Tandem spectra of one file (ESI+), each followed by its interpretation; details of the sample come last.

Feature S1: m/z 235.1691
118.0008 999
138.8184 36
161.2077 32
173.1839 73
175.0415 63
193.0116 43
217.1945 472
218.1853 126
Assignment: Tentative composition C15H23O2+. Some main peaks are unassigned, so the spectrum may be mixed. Retention 2255 s.

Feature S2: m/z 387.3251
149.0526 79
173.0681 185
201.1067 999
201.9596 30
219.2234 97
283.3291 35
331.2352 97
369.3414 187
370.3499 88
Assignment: Tentative composition C24H44NaO2+. This ion alone may not settle the call. Some main peaks are unassigned, so the spectrum may be mixed. Retention 2305 s.

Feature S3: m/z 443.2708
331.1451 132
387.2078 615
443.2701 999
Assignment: Losses from the precursor: C4H8 to 387.2078. Tentative composition C27H40O3P+. Likely class: Benzene and substituted derivatives. Estimated probability 0.67. Retention 2316 s.

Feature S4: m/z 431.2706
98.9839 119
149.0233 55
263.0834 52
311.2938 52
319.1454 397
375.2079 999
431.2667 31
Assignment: Losses from the precursor: C4H8 to 375.2079. Tentative formulas, best first: C26H40O3P+, score 0.54. If C26H40O3P+: assigned ions: 375.2079 C22H32O3P+, 319.1454 C18H24O3P+. Retention 2361 s.

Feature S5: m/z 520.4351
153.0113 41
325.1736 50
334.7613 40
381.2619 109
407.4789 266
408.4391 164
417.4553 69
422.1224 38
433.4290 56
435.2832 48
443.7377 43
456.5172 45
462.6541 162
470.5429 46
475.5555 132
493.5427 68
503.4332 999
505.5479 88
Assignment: Tentative composition C32H58NO4+. Estimated probability 0.57. Retention 2425 s.

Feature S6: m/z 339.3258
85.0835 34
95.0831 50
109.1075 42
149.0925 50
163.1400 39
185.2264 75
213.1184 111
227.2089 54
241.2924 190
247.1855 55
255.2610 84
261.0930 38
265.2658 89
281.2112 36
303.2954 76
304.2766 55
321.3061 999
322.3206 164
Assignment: The ion is C22H43O2+. A better scan would help confirm this. Some main peaks are unassigned, so the spectrum may be mixed. Retention 2466 s.

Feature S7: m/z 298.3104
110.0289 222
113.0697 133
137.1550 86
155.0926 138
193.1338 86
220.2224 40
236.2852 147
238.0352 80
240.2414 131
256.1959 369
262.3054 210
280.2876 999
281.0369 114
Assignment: The ion is C19H40NO+. Some main peaks are unassigned, so the spectrum may be mixed. Retention 2467 s.

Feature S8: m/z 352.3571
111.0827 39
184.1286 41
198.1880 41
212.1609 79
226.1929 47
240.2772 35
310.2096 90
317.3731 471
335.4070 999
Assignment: The ion is C23H46NO+. A better scan would help confirm this. Some main peaks are unassigned, so the spectrum may be mixed. Retention 2476 s.

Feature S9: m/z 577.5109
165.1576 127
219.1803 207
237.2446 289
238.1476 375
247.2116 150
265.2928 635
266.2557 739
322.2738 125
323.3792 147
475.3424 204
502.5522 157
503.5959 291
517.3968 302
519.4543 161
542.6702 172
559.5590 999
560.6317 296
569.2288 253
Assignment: No confident match or formula. Retention 2488 s.

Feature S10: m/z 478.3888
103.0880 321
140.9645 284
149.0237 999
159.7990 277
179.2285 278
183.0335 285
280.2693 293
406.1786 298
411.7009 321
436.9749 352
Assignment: Tentative composition C29H52NO4+. Retention 2492 s.

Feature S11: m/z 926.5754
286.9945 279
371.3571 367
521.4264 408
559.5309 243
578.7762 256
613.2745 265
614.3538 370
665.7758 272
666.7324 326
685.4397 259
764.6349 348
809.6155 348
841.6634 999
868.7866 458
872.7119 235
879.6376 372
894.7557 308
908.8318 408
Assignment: Fragment formulas: 809.6155 C47H85O10+, 613.2745 C30H46O11P+, 559.5309 C34H71O5+, 286.9945 C10H8O8P+. Tentative composition C49H85NO13P+. Some main peaks are unassigned, so the spectrum may be mixed. Retention 2507 s.

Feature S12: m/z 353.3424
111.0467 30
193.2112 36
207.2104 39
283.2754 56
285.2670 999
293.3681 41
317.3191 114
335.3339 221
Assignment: The ion is C23H45O2+. A better scan would help confirm this. Some main peaks are unassigned, so the spectrum may be mixed. Retention 2552 s.

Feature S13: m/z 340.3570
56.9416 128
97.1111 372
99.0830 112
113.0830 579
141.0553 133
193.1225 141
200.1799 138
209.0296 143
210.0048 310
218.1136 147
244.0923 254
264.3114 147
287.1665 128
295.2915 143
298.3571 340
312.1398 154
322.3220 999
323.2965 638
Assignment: Tentative composition C22H46NO+. Some main peaks are unassigned, so the spectrum may be mixed. Retention 2567 s.

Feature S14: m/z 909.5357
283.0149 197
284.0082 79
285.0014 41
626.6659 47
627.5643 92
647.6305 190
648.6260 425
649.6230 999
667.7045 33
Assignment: Tentative composition C47H81NaO13P+. The selected precursor is its M+2 isotope peak. Retention 2580 s.

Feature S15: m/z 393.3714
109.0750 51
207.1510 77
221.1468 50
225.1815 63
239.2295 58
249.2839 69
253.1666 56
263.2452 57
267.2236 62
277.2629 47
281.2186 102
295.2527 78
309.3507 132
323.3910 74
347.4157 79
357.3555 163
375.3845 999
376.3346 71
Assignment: Tentative composition C26H49O2+. A better scan would help confirm this. Some main peaks are unassigned, so the spectrum may be mixed. Retention 2585 s.

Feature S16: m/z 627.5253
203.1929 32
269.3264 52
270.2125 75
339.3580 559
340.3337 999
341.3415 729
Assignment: Tentative composition C41H69O4+. Retention 2617 s.

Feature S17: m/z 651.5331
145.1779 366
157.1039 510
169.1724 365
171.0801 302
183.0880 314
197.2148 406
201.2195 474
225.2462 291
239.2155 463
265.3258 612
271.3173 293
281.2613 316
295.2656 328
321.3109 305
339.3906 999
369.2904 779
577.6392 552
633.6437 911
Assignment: The ion is C43H71O4+. A better scan would help confirm this. Some main peaks are unassigned, so the spectrum may be mixed. Retention 2622 s.

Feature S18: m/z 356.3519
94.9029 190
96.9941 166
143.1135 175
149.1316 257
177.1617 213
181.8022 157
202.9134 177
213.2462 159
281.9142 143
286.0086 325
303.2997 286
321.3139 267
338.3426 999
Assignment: Losses from the precursor: H2O + NH3 to 321.3139. The ion is C22H46NO2+. Retention 2626 s.

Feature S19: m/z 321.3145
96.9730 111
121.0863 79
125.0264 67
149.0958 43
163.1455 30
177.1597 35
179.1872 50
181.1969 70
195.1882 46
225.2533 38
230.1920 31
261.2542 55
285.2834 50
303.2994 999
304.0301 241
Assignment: Tentative composition C22H41O+. This ion alone may not settle the call. Retention 2648 s.

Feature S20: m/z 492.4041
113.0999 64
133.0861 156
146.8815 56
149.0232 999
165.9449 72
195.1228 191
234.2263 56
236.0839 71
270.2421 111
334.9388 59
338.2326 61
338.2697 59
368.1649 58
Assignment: Fragment formulas: 338.2697 C20H36NO3+, 338.2326 C19H32NO4+, 270.2421 C16H32NO2+, 149.0232 C8H5O3+. Tentative composition C30H54NO4+. Estimated probability 0.80. Retention 2675 s.

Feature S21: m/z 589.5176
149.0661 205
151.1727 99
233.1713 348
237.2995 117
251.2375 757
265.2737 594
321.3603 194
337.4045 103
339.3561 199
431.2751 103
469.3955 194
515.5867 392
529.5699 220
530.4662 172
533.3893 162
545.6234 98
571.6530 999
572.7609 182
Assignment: The ion is C38H69O4+. A better scan would help confirm this. Some main peaks are unassigned, so the spectrum may be mixed. Retention 2691 s.

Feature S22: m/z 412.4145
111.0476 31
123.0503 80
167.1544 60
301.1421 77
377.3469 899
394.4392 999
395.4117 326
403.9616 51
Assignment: Tentative composition C26H54NO2+. Some main peaks are unassigned, so the spectrum may be mixed. Retention 2715 s.

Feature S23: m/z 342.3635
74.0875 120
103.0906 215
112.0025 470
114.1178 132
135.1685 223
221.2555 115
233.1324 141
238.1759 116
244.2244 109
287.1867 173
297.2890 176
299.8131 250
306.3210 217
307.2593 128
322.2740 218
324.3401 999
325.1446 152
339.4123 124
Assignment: Fragments with one fitting formula: 112.0025 C4H2NO3+. Retention 2735 s.

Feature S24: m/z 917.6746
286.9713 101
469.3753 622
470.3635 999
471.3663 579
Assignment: Tentative composition C53H94N2O8P+. A better scan would help confirm this. Estimated probability 0.70. Retention 2741 s.

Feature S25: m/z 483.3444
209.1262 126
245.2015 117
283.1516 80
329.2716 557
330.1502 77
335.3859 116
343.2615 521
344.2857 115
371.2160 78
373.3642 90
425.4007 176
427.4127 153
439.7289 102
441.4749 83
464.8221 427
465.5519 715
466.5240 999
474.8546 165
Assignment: The ion is C29H48NaO4+. A better scan would help confirm this. Some main peaks are unassigned, so the spectrum may be mixed. Retention 2805 s.

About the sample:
Organism or sample type: Homo sapiens
Acquired on: LTQ Orbitrap Velos
Preparation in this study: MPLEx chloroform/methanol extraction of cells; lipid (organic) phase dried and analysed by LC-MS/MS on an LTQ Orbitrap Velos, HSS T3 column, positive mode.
Material: primary lung fibroblasts
Treatment: mock infection (no virus)
Method: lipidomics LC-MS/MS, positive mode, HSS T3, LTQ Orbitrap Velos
Time: 24 h
Project: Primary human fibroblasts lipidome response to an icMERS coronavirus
